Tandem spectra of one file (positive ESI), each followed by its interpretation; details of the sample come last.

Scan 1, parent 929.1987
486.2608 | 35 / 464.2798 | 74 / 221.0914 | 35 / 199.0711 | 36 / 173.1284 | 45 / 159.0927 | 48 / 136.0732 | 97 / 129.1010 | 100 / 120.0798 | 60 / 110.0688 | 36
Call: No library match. No confident formula. It comes off at 394 s.

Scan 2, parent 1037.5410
966.4932 | 70 C52H81KNO9S2+ / 965.5030 | 100 / 544.2694 | 64 / 538.2504 | 91 / 502.2321 | 59 / 486.2540 | 58 / 465.2830 | 89 / 464.2830 | 90 / 130.0629 | 56 C9H8N+ / 129.1016 | 56
Call: Ion formula probably C52H90KN2O12S2+. This ion alone may not settle the call. Estimated probability 0.66. It comes off at 399 s.

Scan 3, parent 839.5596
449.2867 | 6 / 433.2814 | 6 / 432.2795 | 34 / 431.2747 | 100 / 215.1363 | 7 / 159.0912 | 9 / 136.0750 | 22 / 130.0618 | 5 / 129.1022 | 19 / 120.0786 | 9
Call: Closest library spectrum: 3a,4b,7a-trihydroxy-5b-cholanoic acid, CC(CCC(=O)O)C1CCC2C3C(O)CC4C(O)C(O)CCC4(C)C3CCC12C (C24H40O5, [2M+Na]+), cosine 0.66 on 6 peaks; too weak to name it. No confident formula. It comes off at 412 s.

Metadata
Source: Mus musculus
Mass spectrometer: maXis
Preparation in this study: Aqueous and organic extraction fractions; LC-MS on a Bruker maXis QTOF.
Extract: aqueous
Study: Mouse dataset
